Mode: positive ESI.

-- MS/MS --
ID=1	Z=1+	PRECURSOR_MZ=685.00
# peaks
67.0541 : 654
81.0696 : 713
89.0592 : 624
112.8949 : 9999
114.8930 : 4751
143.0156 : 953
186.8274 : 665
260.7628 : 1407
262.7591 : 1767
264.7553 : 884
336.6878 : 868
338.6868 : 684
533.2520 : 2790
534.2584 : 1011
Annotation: Likely inorganic or metal-containing ion. A better scan would help confirm this. Confidence 0.78. Elutes at 751 s.

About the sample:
Study organism: Water
Preparation in this study: Passive sampler HLB disks freeze-dried, spiked with isotope-labelled standards, extracted with acetone, exchanged to methanol; reversed-phase LC-HRMS, pre-defined or in-house method.
Material: river water passive sampler extract
Method: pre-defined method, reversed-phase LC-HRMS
